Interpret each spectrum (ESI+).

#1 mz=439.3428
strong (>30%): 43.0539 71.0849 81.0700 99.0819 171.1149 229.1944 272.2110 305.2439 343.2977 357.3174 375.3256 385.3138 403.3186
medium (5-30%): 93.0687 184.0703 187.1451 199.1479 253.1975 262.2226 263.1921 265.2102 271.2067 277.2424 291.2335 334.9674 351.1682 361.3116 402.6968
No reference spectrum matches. Formula: undetermined. Neutral losses: CH2O2 + H2O to 375.3256. Fragments with one fitting formula: 81.0700 C6H9+, 43.0539 C3H7+.

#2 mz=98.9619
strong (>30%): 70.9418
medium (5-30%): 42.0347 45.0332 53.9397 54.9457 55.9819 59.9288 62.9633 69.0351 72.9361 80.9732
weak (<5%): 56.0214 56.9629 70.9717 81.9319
Likely inorganic or metal-containing ion. Estimated probability 0.80.

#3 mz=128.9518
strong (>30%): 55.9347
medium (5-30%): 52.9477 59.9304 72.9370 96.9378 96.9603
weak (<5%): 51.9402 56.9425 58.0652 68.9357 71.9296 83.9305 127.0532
Likely inorganic or metal-containing ion. Estimated probability 0.80.

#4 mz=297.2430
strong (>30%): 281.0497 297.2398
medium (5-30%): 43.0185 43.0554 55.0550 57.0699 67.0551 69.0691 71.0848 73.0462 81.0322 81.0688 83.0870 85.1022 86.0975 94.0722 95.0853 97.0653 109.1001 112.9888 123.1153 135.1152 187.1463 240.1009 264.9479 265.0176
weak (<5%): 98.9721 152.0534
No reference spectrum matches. Formula: undetermined. Fragments with one fitting formula: 95.0853 C7H11+, 57.0699 C4H9+.

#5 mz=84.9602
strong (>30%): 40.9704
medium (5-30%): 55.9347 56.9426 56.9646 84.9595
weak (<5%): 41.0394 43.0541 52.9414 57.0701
Likely inorganic or metal-containing ion. Estimated probability 0.80.

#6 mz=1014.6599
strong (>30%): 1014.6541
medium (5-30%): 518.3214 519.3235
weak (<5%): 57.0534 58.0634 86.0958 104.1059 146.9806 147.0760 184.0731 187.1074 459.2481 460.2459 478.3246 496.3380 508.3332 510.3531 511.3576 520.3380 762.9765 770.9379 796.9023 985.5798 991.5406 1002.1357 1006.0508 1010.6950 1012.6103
Composition C48H100N2NaO14P2+; not identified further. The selected precursor is its M+1 isotope peak. Estimated probability 0.96.

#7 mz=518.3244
strong (>30%): 146.9819 [C2H5NaO4P+] 313.2744 [C19H37O3+] 459.2485 [C21H41NaO7P+ loss of C3H9N] 518.3221 [C24H50NNaO7P+ precursor]
medium (5-30%): 86.0966 [C5H12N+] 460.2505
weak (<5%): 43.0547 57.0336 57.0706 71.0858 104.1068 314.2763 335.2564
Probably LPC 16:0, C24H50NO7P, as [M+Na]+. Estimated probability 0.70.

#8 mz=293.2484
strong (>30%): 67.0548 [C5H7+] 81.0700 [C6H9+] 95.0857 [C7H11+]
medium (5-30%): 55.0548 [C4H7+] 69.0701 [C5H9+] 71.0855 [C5H11+] 79.0542 [C6H7+] 93.0700 [C7H9+] 107.0855 [C8H11+] 109.1015 [C8H13+] 119.0850 [C9H11+] 121.1011 [C9H13+] 123.1157 131.0853 [C10H11+] 135.1163 [C10H15+] 173.1317 261.2220 [C18H29O+ loss of CH4O]
weak (<5%): 43.0547 [C3H7+] 83.0854 97.1005 105.0690 133.1012 137.1305 147.1163 159.1169 161.1338 179.1406 243.2115
Tentatively the lipid FA 18:3 methyl ester (C19H32O2, [M+H]+). Estimated probability 0.59.

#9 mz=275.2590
strong (>30%): 45.0341 [C2H5O+] 57.0702 [C4H9+]
medium (5-30%): 43.0547 [C3H7+] 71.0859 [C5H11+] 85.1015 [C6H13+] 89.0598
weak (<5%): 41.0388 55.0539 63.0442 107.0698 255.0017
Likely 2-(2-dodecoxyethoxy)ethanol, CCCCCCCCCCCCOCCOCCO or a close isomer (C16H34O3, [M+H]+). Class: Organooxygen compounds. Estimated probability 0.74.
Candidates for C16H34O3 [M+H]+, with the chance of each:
2-(2-dodecoxyethoxy)ethanol, CCCCCCCCCCCCOCCOCCO, p=0.74
something else, p=0.26

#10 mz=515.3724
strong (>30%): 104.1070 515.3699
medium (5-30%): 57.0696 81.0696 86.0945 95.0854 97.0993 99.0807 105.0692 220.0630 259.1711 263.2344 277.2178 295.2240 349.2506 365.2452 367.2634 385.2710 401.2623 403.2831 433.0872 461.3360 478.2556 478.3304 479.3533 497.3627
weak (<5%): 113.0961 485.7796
Best ion formula, uncertain: C32H51O5+. This ion alone may not settle the call.

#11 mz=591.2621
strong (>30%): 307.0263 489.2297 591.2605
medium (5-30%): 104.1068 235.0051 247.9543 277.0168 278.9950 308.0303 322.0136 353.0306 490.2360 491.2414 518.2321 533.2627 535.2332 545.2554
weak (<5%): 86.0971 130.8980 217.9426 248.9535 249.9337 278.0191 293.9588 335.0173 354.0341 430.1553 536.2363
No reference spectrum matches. Formula: undetermined. Neutral losses: CH2O2 to 545.2554. Fragments with one fitting formula: 104.1068 C5H14NO+.

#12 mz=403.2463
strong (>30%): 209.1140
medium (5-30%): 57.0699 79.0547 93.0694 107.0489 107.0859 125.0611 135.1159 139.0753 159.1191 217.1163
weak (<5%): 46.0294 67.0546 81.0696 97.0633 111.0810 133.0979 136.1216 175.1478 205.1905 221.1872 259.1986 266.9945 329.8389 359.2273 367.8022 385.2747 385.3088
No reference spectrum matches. Ranked ion formulas (unconfirmed): C22H36NaO5+ (56% of fragment height). Fragments with one fitting formula: 139.0753 C8H11O2+, 107.0859 C8H11+, 107.0489 C7H7O+, 93.0694 C7H9+, 57.0699 C4H9+.

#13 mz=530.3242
strong (>30%): 104.1069 [C5H14NO+] 471.2474 [C22H41NaO7P+ loss of C3H9N] 530.3206 [C25H50NNaO7P+ precursor]
medium (5-30%): 86.0959 [C5H12N+] 184.0746 [C12H10NO+] 472.2491
weak (<5%): 44.0498 81.0686 105.1070 146.9799 151.1087 155.0661 205.1965 240.0989 325.2720 335.1685 361.2755 459.2124 471.1812 475.6787 503.1778 505.1643 513.3247
Tentatively the lipid LPC 17:1 (C25H50NO7P, [M+Na]+). Estimated probability 0.65.

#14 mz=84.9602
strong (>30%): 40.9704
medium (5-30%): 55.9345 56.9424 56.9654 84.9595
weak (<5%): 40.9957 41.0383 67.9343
Likely inorganic or metal-containing ion. Estimated probability 0.80.

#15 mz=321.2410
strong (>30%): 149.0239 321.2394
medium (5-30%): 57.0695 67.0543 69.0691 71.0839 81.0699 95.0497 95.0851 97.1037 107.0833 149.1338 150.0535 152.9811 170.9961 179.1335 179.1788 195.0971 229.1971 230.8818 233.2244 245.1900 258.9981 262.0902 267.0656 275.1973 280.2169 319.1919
Best ion formula, uncertain: C18H34NaO3+.

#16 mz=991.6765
strong (>30%): 496.3401 [C24H51NO7P+] 991.6733 [C48H101N2O14P2+ precursor]
medium (5-30%): 104.1072 [C5H14NO+]
weak (<5%): 184.0731 [C5H15NO4P+] 478.3285 [C24H49NO6P+] 497.3425 510.3545 599.4389 [C29H64N2O8P+]
Best ion formula, uncertain: C48H101N2O14P2+. Class: Glycerophospholipids. Estimated probability 0.82.

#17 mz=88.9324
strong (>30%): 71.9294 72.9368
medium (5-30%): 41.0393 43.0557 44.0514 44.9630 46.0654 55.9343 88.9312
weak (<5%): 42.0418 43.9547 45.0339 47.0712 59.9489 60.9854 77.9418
Likely inorganic or metal-containing ion. Estimated probability 0.80.

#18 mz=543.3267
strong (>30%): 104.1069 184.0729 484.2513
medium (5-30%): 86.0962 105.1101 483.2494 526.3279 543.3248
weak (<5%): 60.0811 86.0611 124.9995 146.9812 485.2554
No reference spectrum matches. Formula: undetermined. Neutral losses: C3H9N to 484.2513. Fragments with one fitting formula: 104.1069 C5H14NO+, 86.0962 C5H12N+. Often a marker: 104.1069 (choline); isomers are possible.

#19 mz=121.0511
strong (>30%): 94.0400 [C4H4N3+ loss of HCN] 121.0508 [C5H5N4+ precursor]
medium (5-30%): 52.0188 [C3H2N+ loss of C2H3N3] 67.0294 [C3H3N2+ loss of C2H2N2]
weak (<5%): 43.0298 55.0539 59.9304 62.9818 64.9787 65.0386 67.0523 77.0397 79.0543 79.9216 79.9421 92.0563 93.0722 103.0557
[M+H]+ of C5H4N4, probably Purine, c1ncc2nc[nH]c2n1. Estimated probability 0.85.
Candidates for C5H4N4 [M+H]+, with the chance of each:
Purine, c1ncc2nc[nH]c2n1, p=0.85
something else, p=0.15

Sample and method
Source: Homo sapiens
Acquired on: 6545 Q-TOF LC/MS
Run details: dose: 40 uL injection
Dataset: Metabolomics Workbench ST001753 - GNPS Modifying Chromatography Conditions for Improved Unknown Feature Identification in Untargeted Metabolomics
